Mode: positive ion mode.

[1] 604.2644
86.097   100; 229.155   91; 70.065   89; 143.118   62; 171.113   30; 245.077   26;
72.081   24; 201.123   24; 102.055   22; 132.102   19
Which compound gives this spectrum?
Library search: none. No confident formula. By mass alone: 102.055 C4H8NO2+, 86.097 C5H12N+, 72.081 C4H10N+, 70.065 C4H8N+. Possible markers: 86.097 (leucine or isoleucine immonium), 70.065 (proline immonium). It comes off at 132 s.

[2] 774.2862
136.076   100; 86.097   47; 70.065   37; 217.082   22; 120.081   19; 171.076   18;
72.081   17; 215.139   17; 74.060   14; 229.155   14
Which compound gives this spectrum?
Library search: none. No confident formula. By mass alone: 171.076 C7H11N2O3+, 86.097 C5H12N+, 74.060 C3H8NO+, 72.081 C4H10N+, 70.065 C4H8N+. Possible markers: 86.097 (leucine or isoleucine immonium), 70.065 (proline immonium). It comes off at 134 s.

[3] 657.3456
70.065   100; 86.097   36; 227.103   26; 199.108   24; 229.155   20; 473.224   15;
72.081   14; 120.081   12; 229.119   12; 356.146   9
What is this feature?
Ion formula probably C29H49N6O11+. Confidence 0.62. It comes off at 135 s.
Fragment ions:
70.065 C4H8N+
72.081 C4H10N+
86.097 C5H12N+
199.108 C9H15N2O3+
229.155 C11H21N2O3+
356.146 C15H22N3O7+
473.224 C20H33N4O9+

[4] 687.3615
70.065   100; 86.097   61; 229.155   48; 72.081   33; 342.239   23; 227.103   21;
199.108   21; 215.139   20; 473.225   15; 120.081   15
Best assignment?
C30H51N6O12+; most likely C30H50N6O12 as [M+H]+. No structure assigned. Confidence 0.75. It comes off at 135 s.
Fragment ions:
70.065 C4H8N+
72.081 C4H10N+
86.097 C5H12N+
199.108 C9H15N2O3+
215.139 C10H19N2O3+
229.155 C11H21N2O3+
342.239 C17H32N3O4+
473.225 C20H33N4O9+

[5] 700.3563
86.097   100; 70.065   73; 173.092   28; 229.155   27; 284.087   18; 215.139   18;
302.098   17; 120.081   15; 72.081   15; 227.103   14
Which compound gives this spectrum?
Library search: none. No confident formula. By mass alone: 86.097 C5H12N+, 72.081 C4H10N+, 70.065 C4H8N+. Possible markers: 86.097 (leucine or isoleucine immonium), 70.065 (proline immonium). It comes off at 136 s.

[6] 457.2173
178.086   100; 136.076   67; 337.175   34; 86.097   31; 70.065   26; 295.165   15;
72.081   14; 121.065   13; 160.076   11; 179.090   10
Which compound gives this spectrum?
C21H33N2O9+; most likely C21H32N2O9 as [M+H]+. No structure assigned. Likely class: Carboxylic acids and derivatives. Confidence 0.74. It comes off at 138 s.
Fragment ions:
70.065 C4H8N+
72.081 C4H10N+
86.097 C5H12N+
121.065 C8H9O+
136.076 C8H10NO+
160.076 C10H10NO+
178.086 C10H12NO2+
295.165 C15H23N2O4+
337.175 C17H25N2O5+

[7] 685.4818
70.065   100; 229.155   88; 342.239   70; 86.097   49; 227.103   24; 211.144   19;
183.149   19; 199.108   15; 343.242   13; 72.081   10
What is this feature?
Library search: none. No confident formula. By mass alone: 86.097 C5H12N+, 72.081 C4H10N+, 70.065 C4H8N+. Possible markers: 86.097 (leucine or isoleucine immonium), 70.065 (proline immonium). It comes off at 140 s.

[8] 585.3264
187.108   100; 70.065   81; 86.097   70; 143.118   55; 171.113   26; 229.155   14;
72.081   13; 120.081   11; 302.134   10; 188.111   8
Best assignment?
C26H45N6O9+; most likely C26H44N6O9 as [M+H]+. No structure assigned. A better scan would help confirm this. Confidence 0.84. It comes off at 143 s.
Structure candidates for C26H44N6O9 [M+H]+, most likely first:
12% CC(C)CC(NC(=O)C1CCCN1C(=O)C(N)CCC(N)=O)C(=O)NC(CCC(=O)O)C(=O)NC(C(=O)O)C(C)C (in silico)
88% something else
Fragment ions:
70.065 C4H8N+
72.081 C4H10N+
86.097 C5H12N+
143.118 C7H15N2O+
171.113 C8H15N2O2+
187.108 C8H15N2O3+
229.155 C11H21N2O3+

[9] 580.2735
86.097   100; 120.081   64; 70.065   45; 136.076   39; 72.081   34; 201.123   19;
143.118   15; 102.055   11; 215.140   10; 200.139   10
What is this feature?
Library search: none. No confident formula. By mass alone: 102.055 C4H8NO2+, 86.097 C5H12N+, 72.081 C4H10N+, 70.065 C4H8N+. Possible markers: 86.097 (leucine or isoleucine immonium), 70.065 (proline immonium). It comes off at 145 s.

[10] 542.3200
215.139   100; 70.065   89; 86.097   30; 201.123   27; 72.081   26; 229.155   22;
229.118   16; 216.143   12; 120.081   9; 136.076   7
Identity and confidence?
[M+H]+ of C25H43N5O8; a weak lead is CC(C)CC(N)C(=O)NC(CC(=O)O)C(=O)NC(C(=O)N1CCCC1C(=O)NC(C(=O)O)C(C)C)C(C)C or something close to it. Confidence 0.52. It comes off at 149 s.
Structure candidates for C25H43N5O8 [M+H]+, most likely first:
11% CC(C)CC(N)C(=O)NC(CC(=O)O)C(=O)NC(C(=O)N1CCCC1C(=O)NC(C(=O)O)C(C)C)C(C)C
5% CC(C)CC(NC(=O)C(N)CC(=O)O)C(=O)NC(C(=O)N1CCCC1C(=O)NC(C(=O)O)C(C)C)C(C)C (in silico)
3% CCC(C)C(NC(=O)C(N)CC(=O)O)C(=O)NC(C(=O)N1CCCC1C(=O)NC(C(=O)O)C(C)C)C(C)C (in silico)
81% something else
Fragment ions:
70.065 C4H8N+
72.081 C4H10N+
86.097 C5H12N+
136.076 C8H10NO+
201.123 C9H17N2O3+
215.139 C10H19N2O3+
229.118 C10H17N2O4+
229.155 C11H21N2O3+

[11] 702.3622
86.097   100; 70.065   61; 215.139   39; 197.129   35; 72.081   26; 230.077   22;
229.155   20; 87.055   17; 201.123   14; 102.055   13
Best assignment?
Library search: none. No confident formula. By mass alone: 102.055 C4H8NO2+, 87.055 C3H7N2O+, 86.097 C5H12N+, 72.081 C4H10N+, 70.065 C4H8N+. Possible markers: 70.065 (proline immonium). It comes off at 150 s.

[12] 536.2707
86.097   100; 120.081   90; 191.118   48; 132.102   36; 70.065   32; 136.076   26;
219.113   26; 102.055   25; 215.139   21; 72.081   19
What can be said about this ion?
C25H38N5O8+; most likely C25H37N5O8 as [M+H]+. No structure assigned. Confidence 0.86. It comes off at 151 s.
Structure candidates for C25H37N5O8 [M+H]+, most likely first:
15% CC(C)CC(NC(=O)C(N)CCC(=O)O)C(=O)NC(CCC(N)=O)C(=O)NC(Cc1ccccc1)C(=O)O (in silico)
85% something else
Fragment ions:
70.065 C4H8N+
72.081 C4H10N+
86.097 C5H12N+
102.055 C4H8NO2+
132.102 C6H14NO2+
136.076 C8H10NO+
191.118 C11H15N2O+
215.139 C10H19N2O3+
219.113 C12H15N2O2+

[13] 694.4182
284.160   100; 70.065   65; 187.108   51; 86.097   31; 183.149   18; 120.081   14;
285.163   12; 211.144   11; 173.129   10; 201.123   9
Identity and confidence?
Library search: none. No confident formula. By mass alone: 86.097 C5H12N+, 70.065 C4H8N+. Possible markers: 86.097 (leucine or isoleucine immonium), 70.065 (proline immonium). It comes off at 152 s.

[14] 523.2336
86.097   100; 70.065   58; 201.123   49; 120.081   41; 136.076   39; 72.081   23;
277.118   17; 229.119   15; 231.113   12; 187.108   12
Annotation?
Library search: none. No confident formula. By mass alone: 86.097 C5H12N+, 72.081 C4H10N+, 70.065 C4H8N+. Possible markers: 86.097 (leucine or isoleucine immonium), 70.065 (proline immonium). It comes off at 155 s.

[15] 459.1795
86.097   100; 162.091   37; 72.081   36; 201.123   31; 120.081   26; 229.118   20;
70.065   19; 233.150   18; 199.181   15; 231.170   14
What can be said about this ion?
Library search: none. Formula candidates: C20H31N2O8S+, score 0.16. By mass alone: 86.097 C5H12N+, 72.081 C4H10N+, 70.065 C4H8N+. Possible markers: 86.097 (leucine or isoleucine immonium), 70.065 (proline immonium). It comes off at 157 s.

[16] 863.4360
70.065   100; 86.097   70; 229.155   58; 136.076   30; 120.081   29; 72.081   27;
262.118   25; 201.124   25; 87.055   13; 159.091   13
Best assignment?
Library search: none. No confident formula. By mass alone: 159.091 C10H11N2+, 87.055 C3H7N2O+, 86.097 C5H12N+, 72.081 C4H10N+, 70.065 C4H8N+. Possible markers: 86.097 (leucine or isoleucine immonium), 70.065 (proline immonium). It comes off at 159 s.

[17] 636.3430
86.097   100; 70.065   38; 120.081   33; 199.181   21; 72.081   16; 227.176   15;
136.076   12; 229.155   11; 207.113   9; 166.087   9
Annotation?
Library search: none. No confident formula. By mass alone: 86.097 C5H12N+, 72.081 C4H10N+, 70.065 C4H8N+. Possible markers: 86.097 (leucine or isoleucine immonium), 70.065 (proline immonium). It comes off at 160 s.

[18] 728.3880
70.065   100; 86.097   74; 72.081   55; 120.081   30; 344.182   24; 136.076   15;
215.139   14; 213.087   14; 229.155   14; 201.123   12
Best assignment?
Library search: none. No confident formula. By mass alone: 136.076 C8H10NO+, 86.097 C5H12N+, 72.081 C4H10N+, 70.065 C4H8N+. Possible markers: 136.076 (tyrosine immonium), 86.097 (leucine or isoleucine immonium), 70.065 (proline immonium). It comes off at 160 s.

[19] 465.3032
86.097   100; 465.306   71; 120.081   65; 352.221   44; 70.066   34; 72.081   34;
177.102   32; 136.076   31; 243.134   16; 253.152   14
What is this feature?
Ion formula probably C22H42N4NaO5+. This ion alone may not settle the call. Confidence 0.73. It comes off at 160 s.
Fragment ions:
70.066 C4H8N+
72.081 C4H10N+
86.097 C5H12N+
136.076 C8H10NO+
177.102 C10H13N2O+
243.134 C11H19N2O4+
253.152 C11H22N2NaO3+
352.221 C16H31N3NaO4+
465.306 precursor

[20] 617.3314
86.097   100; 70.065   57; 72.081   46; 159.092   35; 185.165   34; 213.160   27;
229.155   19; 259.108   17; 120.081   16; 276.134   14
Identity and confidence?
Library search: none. No confident formula. By mass alone: 159.092 C10H11N2+, 86.097 C5H12N+, 72.081 C4H10N+, 70.065 C4H8N+. Possible markers: 159.092 (tryptophan immonium), 86.097 (leucine or isoleucine immonium), 70.065 (proline immonium). It comes off at 162 s.

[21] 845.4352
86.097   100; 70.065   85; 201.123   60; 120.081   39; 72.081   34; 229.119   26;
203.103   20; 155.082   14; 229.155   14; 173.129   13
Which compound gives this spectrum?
Ion formula probably C47H57N8O7+. Confidence 0.60. It comes off at 162 s.
Fragment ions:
70.065 C4H8N+
72.081 C4H10N+
86.097 C5H12N+
155.082 C7H11N2O2+
173.129 C8H17N2O2+
201.123 C9H17N2O3+
203.103 C8H15N2O4+
229.155 C11H21N2O3+

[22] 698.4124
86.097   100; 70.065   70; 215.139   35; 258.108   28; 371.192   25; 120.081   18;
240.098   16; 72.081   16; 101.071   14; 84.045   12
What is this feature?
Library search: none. No confident formula. By mass alone: 101.071 C4H9N2O+, 86.097 C5H12N+, 84.045 C4H6NO+, 72.081 C4H10N+, 70.065 C4H8N+. Possible markers: 86.097 (leucine or isoleucine immonium), 70.065 (proline immonium). It comes off at 163 s.

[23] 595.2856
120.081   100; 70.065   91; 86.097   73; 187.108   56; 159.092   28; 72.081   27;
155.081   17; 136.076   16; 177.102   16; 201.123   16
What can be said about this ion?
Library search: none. Formula candidates: C29H43N2O11+, score 0.11. By mass alone: 159.092 C10H11N2+, 86.097 C5H12N+, 72.081 C4H10N+, 70.065 C4H8N+. Possible markers: 159.092 (tryptophan immonium), 86.097 (leucine or isoleucine immonium), 70.065 (proline immonium). It comes off at 165 s.

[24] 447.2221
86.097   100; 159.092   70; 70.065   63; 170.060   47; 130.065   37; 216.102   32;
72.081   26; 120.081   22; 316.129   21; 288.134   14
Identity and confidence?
[M+H]+ of C22H30N4O6; a weak lead is CCC(C)C(NC(=O)C(CCC(=O)O)NC(=O)C(N)Cc1c[nH]c2ccccc12)C(=O)O or something close to it. Likely class: Polypeptides. Confidence 0.52. It comes off at 167 s.
Structure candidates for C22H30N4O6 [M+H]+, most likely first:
25% CCC(C)C(NC(=O)C(CCC(=O)O)NC(=O)C(N)Cc1c[nH]c2ccccc12)C(=O)O
6% CC(C)CC(NC(=O)C(CCC(=O)O)NC(=O)C(N)Cc1c[nH]c2ccccc12)C(=O)O
69% something else
Fragment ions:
70.065 C4H8N+
72.081 C4H10N+
86.097 C5H12N+
130.065 C9H8N+
159.092 C10H11N2+
170.060 C11H8NO+
216.102 C13H14NO2+
288.134 C15H18N3O3+
316.129 C16H18N3O4+

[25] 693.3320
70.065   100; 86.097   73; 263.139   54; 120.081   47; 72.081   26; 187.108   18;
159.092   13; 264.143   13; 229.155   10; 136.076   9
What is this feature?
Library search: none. No confident formula. By mass alone: 159.092 C10H11N2+, 86.097 C5H12N+, 72.081 C4H10N+, 70.065 C4H8N+. Possible markers: 86.097 (leucine or isoleucine immonium), 70.065 (proline immonium). It comes off at 168 s.

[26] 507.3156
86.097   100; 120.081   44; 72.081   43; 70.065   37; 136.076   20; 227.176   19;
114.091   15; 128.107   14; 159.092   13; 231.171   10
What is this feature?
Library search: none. No confident formula. By mass alone: 159.092 C10H11N2+, 86.097 C5H12N+, 72.081 C4H10N+, 70.065 C4H8N+. Possible markers: 86.097 (leucine or isoleucine immonium), 70.065 (proline immonium). It comes off at 169 s.

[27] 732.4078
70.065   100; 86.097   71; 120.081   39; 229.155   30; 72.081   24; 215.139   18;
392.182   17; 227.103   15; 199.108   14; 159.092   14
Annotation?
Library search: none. No confident formula. By mass alone: 159.092 C10H11N2+, 86.097 C5H12N+, 72.081 C4H10N+, 70.065 C4H8N+. Possible markers: 86.097 (leucine or isoleucine immonium), 70.065 (proline immonium). It comes off at 170 s.

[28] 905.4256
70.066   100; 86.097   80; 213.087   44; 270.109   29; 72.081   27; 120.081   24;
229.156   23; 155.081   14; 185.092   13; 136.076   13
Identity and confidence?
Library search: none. No confident formula. By mass alone: 86.097 C5H12N+, 72.081 C4H10N+, 70.066 C4H8N+. Possible markers: 86.097 (leucine or isoleucine immonium), 70.066 (proline immonium). It comes off at 171 s.

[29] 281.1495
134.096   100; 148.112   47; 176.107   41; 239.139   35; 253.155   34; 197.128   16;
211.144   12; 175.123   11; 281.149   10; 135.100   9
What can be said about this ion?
C14H21N2O4+; most likely C14H20N2O4 as [M+H]+. No structure assigned. Confidence 0.71. It comes off at 171 s.
Structure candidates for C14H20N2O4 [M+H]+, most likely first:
14% CC(=O)NC(CCCCn1c(C)ccc1C=O)C(=O)O (in silico)
9% CC(=O)NC1C=CC(CCC(NC(C)=O)C(=O)O)C=C1
4% CC(=O)NC(CCCCn1cccc1C(C)=O)C(=O)O (in silico)
73% something else
Fragment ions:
134.096 C9H12N+
148.112 C10H14N+
175.123 C11H15N2+
176.107 C11H14NO+
197.128 C10H17N2O2+ loss of C4H4O2
211.144 C11H19N2O2+ loss of C3H2O2
239.139 C12H19N2O3+ loss of C2H2O
253.155 C13H21N2O3+ loss of CO
281.149 precursor

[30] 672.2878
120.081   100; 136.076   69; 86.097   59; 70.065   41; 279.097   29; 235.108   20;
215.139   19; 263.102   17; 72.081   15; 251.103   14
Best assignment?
Ion formula probably C32H42N5O11+. Confidence 0.64. It comes off at 172 s.
Structure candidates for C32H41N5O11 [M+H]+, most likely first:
9% CC(C)CC(N)C(=O)NC(CC(=O)O)C(=O)NC(Cc1ccc(O)cc1)C(=O)NC(Cc1ccccc1)C(=O)NC(CC(=O)O)C(=O)O (in silico)
3% CCC(C)C(NC(=O)C(Cc1ccc(O)cc1)NC(=O)C(Cc1ccccc1)NC(=O)C(N)CC(=O)O)C(=O)NC(CC(=O)O)C(=O)O (in silico)
88% something else
Fragment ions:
70.065 C4H8N+
72.081 C4H10N+
86.097 C5H12N+
136.076 C8H10NO+
215.139 C10H19N2O3+
235.108 C12H15N2O3+
251.103 C12H15N2O4+
263.102 C13H15N2O4+
279.097 C13H15N2O5+

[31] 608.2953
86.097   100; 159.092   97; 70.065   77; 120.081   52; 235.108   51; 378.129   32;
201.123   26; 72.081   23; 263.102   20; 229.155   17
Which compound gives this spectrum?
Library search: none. No confident formula. By mass alone: 159.092 C10H11N2+, 86.097 C5H12N+, 72.081 C4H10N+, 70.065 C4H8N+. Possible markers: 159.092 (tryptophan immonium), 86.097 (leucine or isoleucine immonium), 70.065 (proline immonium). It comes off at 172 s.

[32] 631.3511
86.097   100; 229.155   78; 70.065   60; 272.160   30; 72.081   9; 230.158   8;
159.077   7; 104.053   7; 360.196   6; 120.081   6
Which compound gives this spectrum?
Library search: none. No confident formula. By mass alone: 86.097 C5H12N+, 72.081 C4H10N+, 70.065 C4H8N+. Possible markers: 86.097 (leucine or isoleucine immonium), 70.065 (proline immonium). It comes off at 173 s.

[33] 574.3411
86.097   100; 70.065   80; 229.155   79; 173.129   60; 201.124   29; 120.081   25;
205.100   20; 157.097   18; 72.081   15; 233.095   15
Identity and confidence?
Ion formula probably C26H48N5O9+. A better scan would help confirm this. Confidence 0.66. It comes off at 173 s.
Fragment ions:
70.065 C4H8N+
72.081 C4H10N+
86.097 C5H12N+
157.097 C7H13N2O2+
173.129 C8H17N2O2+
201.124 C9H17N2O3+
205.100 C16H13+
229.155 C11H21N2O3+
233.095 C17H13O+

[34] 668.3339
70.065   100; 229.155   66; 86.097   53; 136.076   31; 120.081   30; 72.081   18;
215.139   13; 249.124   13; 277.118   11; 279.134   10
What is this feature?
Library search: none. No confident formula. By mass alone: 86.097 C5H12N+, 72.081 C4H10N+, 70.065 C4H8N+. Possible markers: 86.097 (leucine or isoleucine immonium), 70.065 (proline immonium). It comes off at 174 s.

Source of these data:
Species: Mus musculus
Mass spectrometer: Q Exactive
Material: feces
Method: C18 UHPLC, Q Exactive, positive mode
Strain: C57BL/6N
Project: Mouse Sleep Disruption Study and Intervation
